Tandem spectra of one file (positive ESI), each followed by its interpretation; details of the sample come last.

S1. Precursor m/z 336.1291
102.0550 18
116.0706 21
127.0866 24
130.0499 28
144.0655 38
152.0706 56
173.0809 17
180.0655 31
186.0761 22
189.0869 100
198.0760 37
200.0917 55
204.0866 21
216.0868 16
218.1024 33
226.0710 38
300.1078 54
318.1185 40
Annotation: Ion C13H22NO9+, likely [M+H]+ of C13H21NO9; structure open. Retention time: 0.7 min.
Peak formulas, by exact mass: 318.1185 C13H20NO8+ (H2O lost); 300.1078 C13H18NO7+ (2 H2O lost); 226.0710 C10H12NO5+; 218.1024 C9H16NO5+; 216.0868 C9H14NO5+; 204.0866 C8H14NO5+; 200.0917 C9H14NO4+; 198.0760 C9H12NO4+; 186.0761 C8H12NO4+; 180.0655 C9H10NO3+; 173.0809 C8H13O4+; 152.0706 C8H10NO2+; 144.0655 C6H10NO3+; 130.0499 C5H8NO3+; 116.0706 C5H10NO2+; 102.0550 C4H8NO2+

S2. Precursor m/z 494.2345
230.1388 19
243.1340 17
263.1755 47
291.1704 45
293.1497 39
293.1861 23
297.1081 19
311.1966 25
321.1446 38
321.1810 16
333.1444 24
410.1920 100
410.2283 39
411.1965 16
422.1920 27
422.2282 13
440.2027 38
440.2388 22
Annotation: Neutral losses: 3 H2O to 440.2027. No formula scored well. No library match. Retention time: 0.7 min.

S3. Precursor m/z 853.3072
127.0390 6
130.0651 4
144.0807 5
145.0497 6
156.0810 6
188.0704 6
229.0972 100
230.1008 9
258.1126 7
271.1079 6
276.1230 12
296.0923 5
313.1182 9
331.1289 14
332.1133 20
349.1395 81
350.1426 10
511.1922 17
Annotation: Small ions: 156.0810 C11H10N+, 145.0497 C6H9O4+, 127.0390 C6H7O3+. No formula scored well. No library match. Retention time: 0.7 min.

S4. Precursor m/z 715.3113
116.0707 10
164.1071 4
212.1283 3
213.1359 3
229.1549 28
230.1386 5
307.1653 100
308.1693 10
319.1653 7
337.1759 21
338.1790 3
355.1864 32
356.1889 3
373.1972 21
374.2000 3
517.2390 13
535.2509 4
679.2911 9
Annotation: Small ions: 116.0707 C5H10NO2+. Ranked ion formulas (unconfirmed): C29H51N2O18+ (score 0.16, explains 98%). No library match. Retention time: 1.1 min.

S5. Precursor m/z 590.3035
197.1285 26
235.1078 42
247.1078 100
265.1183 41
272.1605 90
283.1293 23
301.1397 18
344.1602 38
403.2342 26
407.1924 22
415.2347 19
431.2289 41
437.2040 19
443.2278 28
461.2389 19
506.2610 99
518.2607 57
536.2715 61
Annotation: Neutral losses: 3 H2O to 536.2715. No formula scored well. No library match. Retention time: 1.5 min.

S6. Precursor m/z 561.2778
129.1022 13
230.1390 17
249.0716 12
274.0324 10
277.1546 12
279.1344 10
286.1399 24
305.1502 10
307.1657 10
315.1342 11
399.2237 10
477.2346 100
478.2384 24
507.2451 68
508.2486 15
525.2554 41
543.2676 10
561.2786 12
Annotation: Neutral losses: H2O to 543.2676, 2 H2O to 525.2554, 3 H2O to 507.2451, C6H10O5 to 399.2237. Small ions: 129.1022 C6H13N2O+. Ranked ion formulas (unconfirmed): C24H41N4O11+ (score 0.23, explains 93%). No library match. Retention time: 1.6 min.

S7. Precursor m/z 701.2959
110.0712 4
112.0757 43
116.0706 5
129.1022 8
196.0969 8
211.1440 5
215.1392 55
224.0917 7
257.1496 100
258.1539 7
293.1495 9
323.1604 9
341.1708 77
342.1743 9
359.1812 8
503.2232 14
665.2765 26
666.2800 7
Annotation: Neutral losses: 2 H2O to 665.2765. Small ions: 129.1022 C6H13N2O+, 112.0757 C6H10NO+. Ranked ion formulas (unconfirmed): C32H49N2O13S+ (score 0.11, explains 94%). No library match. Retention time: 2.0 min.

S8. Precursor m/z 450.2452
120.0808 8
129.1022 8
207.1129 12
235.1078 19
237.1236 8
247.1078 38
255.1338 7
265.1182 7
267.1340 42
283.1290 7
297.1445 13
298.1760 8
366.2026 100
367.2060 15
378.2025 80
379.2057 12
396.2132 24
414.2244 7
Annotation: Best ion formula, uncertain: C19H36N3O9+. Retention time: 2.0 min.
Peak formulas, by exact mass: 414.2244 C19H32N3O7+ (2 H2O lost); 396.2132 C19H30N3O6+ (3 H2O lost); 378.2025 C19H28N3O5+ (H8O4 lost); 366.2026 C18H28N3O5+ (CH8O4 lost); 298.1760 C14H24N3O4+; 255.1338 C12H19N2O4+; 247.1078 C13H15N2O3+; 237.1236 C12H17N2O3+; 235.1078 C12H15N2O3+; 207.1129 C11H15N2O2+; 129.1022 C6H13N2O+

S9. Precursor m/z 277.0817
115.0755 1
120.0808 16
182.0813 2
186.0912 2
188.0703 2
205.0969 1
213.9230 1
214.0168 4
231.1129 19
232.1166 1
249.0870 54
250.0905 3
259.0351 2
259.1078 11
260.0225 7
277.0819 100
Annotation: Neutral losses: CO to 249.0870. No formula scored well. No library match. Retention time: 2.1 min.

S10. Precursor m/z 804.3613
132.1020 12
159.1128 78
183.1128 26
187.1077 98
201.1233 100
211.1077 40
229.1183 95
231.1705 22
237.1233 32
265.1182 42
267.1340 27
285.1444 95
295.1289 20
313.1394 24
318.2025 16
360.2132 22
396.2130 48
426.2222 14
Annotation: Small ions: 159.1128 C7H15N2O2+, 132.1020 C6H14NO2+. No formula scored well. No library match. Retention time: 2.1 min.

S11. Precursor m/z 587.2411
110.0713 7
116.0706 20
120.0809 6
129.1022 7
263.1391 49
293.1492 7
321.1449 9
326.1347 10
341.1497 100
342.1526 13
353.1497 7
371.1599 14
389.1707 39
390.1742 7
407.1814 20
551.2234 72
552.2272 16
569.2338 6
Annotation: Small ions: 129.1022 C6H13N2O+, 116.0706 C5H10NO2+, 110.0713 C5H8N3+. No formula scored well. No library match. Retention time: 2.1 min.

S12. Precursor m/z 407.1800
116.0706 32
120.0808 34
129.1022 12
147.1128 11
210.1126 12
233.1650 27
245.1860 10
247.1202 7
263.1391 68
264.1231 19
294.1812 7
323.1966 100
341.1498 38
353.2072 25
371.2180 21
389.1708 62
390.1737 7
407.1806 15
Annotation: Best ion formula, uncertain: C20H27N2O7+. Retention time: 2.1 min.
Peak formulas, by exact mass: 407.1806 C20H27N2O7+ (precursor); 389.1708 C20H25N2O6+ (H2O lost); 341.1498 C19H21N2O4+ (CH6O3 lost); 323.1966 C17H27N2O4+ (C3O3 lost); 264.1231 C14H18NO4+; 263.1391 C14H19N2O3+; 233.1650 C14H21N2O+; 210.1126 C11H16NO3+; 147.1128 C6H15N2O2+; 129.1022 C6H13N2O+; 116.0706 C5H10NO2+

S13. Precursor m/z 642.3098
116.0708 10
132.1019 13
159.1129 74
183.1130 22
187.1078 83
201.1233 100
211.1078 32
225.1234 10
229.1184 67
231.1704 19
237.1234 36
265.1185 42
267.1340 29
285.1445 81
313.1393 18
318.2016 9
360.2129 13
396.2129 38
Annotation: Small ions: 159.1129 C7H15N2O2+, 132.1019 C6H14NO2+, 116.0708 C5H10NO2+. No formula scored well. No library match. Retention time: 2.2 min.

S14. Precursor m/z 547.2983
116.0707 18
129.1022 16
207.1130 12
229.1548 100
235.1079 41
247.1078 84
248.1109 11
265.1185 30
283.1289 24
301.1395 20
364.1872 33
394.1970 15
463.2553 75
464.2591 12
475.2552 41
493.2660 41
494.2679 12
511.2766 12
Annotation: Neutral losses: 2 H2O to 511.2766, 3 H2O to 493.2660. Small ions: 129.1022 C6H13N2O+, 116.0707 C5H10NO2+. Ranked ion formulas (unconfirmed): C24H43N4O10+ (score 0.08, explains 90%). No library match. Retention time: 2.3 min.

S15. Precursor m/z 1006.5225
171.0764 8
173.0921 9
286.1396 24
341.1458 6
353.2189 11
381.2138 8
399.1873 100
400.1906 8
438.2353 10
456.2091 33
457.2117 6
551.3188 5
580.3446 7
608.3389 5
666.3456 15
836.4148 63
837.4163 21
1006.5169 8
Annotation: Small ions: 173.0921 C7H13N2O3+, 171.0764 C7H11N2O3+. No formula scored well. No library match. Retention time: 2.5 min.

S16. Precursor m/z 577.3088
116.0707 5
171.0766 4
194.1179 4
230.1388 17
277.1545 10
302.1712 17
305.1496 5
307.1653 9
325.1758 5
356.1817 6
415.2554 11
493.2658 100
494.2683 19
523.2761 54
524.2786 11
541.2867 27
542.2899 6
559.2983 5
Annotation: Neutral losses: 2 H2O to 541.2867, 3 H2O to 523.2761, C6H10O5 to 415.2554. Small ions: 116.0707 C5H10NO2+. No formula scored well. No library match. Retention time: 2.6 min.

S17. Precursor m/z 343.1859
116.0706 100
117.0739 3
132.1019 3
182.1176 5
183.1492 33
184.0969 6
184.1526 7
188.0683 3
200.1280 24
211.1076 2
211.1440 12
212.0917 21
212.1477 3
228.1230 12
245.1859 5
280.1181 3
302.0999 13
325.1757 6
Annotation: Ion C16H27N2O6+, likely [M+H]+ of C16H26N2O6; structure open. A better scan would help confirm this. Retention time: 3.0 min.
Peak formulas, by exact mass: 325.1757 C16H25N2O5+ (H2O lost); 245.1859 C12H25N2O3+ (C4H2O3 lost); 228.1230 C11H18NO4+; 212.0917 C10H14NO4+; 211.1440 C11H19N2O2+; 200.1280 C10H18NO3+; 184.0969 C9H14NO3+; 183.1492 C10H19N2O+; 182.1176 C10H16NO2+; 116.0706 C5H10NO2+

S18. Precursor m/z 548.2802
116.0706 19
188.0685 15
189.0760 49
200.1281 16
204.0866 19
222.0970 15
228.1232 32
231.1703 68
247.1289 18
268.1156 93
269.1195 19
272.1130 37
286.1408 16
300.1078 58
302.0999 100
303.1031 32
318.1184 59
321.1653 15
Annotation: Small ions: 116.0706 C5H10NO2+. No formula scored well. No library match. Retention time: 3.0 min.

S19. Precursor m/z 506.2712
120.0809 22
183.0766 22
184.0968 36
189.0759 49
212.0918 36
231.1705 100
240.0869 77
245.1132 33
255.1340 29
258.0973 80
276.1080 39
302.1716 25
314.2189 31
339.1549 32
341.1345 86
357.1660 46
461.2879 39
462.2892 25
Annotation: No formula scored well. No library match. Retention time: 3.0 min.

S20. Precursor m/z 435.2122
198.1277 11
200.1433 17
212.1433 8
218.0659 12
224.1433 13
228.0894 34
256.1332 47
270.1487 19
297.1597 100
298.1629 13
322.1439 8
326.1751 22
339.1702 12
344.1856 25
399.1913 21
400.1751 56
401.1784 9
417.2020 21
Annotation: Ion C22H31N2O7+, likely [M+H]+ of C22H30N2O7; structure open. Retention time: 3.8 min.
Peak formulas, by exact mass: 417.2020 C22H29N2O6+ (H2O lost); 400.1751 C22H26NO6+ (H2O + NH3 lost); 399.1913 C22H27N2O5+ (2 H2O lost); 344.1856 C20H26NO4+ (C2H5NO3 lost); 339.1702 C20H23N2O3+ (C2H8O4 lost); 326.1751 C20H24NO3+; 322.1439 C20H20NO3+; 297.1597 C18H21N2O2+; 270.1487 C17H20NO2+; 256.1332 C16H18NO2+; 228.0894 C13H12N2O2+•; 224.1433 C16H18N+; 218.0659 C8H12NO6+; 212.1433 C15H18N+; 200.1433 C14H18N+; 198.1277 C14H16N+

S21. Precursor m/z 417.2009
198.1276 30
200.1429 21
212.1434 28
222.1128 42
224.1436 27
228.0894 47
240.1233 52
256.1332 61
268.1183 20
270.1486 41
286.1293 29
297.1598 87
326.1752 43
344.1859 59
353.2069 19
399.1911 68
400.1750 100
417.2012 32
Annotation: Best ion formula, uncertain: C22H29N2O6+. This ion alone may not settle the call. Retention time: 3.8 min.
Peak formulas, by exact mass: 417.2012 C22H29N2O6+ (precursor); 400.1750 C22H26NO6+ (NH3 lost); 399.1911 C22H27N2O5+ (H2O lost); 344.1859 C20H26NO4+ (C2H3NO2 lost); 326.1752 C20H24NO3+ (C2H5NO3 lost); 297.1598 C18H21N2O2+; 286.1293 C13H20NO6+; 270.1486 C17H20NO2+; 268.1183 C13H18NO5+; 256.1332 C16H18NO2+; 240.1233 C12H18NO4+; 228.0894 C13H12N2O2+•; 224.1436 C16H18N+; 222.1128 C12H16NO3+; 212.1434 C15H18N+; 200.1429 C14H18N+; 198.1276 C14H16N+

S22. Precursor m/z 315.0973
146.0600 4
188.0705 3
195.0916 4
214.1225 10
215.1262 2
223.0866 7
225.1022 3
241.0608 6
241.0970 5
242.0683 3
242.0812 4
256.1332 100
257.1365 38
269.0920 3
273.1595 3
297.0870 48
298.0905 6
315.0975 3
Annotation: The ion is C16H15N2O5+. A better scan would help confirm this. Some main peaks are unassigned, so the spectrum may be mixed. Retention time: 4.1 min.

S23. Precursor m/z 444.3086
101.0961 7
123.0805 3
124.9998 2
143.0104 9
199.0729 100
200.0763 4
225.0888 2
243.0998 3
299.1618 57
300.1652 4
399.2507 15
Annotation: Ion C20H47NO7P+, likely [M+NH4]+ of C20H43O7P; structure open. Retention time: 7.5 min.
Chance of each structure for C20H43O7P [M+NH4]+: CCCCCCOCCOP(=O)(OCCOCCCC)OCCOCCCC (in silico) 0.10; something else 0.90
Peak formulas, by exact mass: 399.2507 C18H40O7P+ (C2H7N lost); 299.1618 C12H28O6P+; 199.0729 C6H16O5P+; 143.0104 C2H8O5P+; 101.0961 C6H13O+

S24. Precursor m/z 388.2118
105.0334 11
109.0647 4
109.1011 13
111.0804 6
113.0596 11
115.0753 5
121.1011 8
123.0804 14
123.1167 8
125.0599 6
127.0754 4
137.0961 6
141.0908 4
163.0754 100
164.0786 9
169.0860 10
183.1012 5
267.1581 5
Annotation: Best ion formula, uncertain: C22H30NO5+. Retention time: 7.5 min.
Peak formulas, by exact mass: 267.1581 C15H23O4+; 183.1012 C10H15O3+; 169.0860 C9H13O3+; 163.0754 C10H11O2+; 137.0961 C9H13O+; 127.0754 C7H11O2+; 125.0599 C7H9O2+; 123.1167 C9H15+; 123.0804 C8H11O+; 121.1011 C9H13+; 115.0753 C6H11O2+; 113.0596 C6H9O2+; 111.0804 C7H11O+; 109.1011 C8H13+; 109.0647 C7H9O+; 105.0334 C7H5O+

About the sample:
Sample origin: Actinobacteria bacterium OK074
Acquired on: Q Exactive
Medium: R2A
Method: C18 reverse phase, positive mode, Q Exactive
Extract: methanol-water (1:1)
Strain: Actinobacteria bacterium OK074
Material: culture supernatant
Dataset: Populus trees 153 microbial isolates
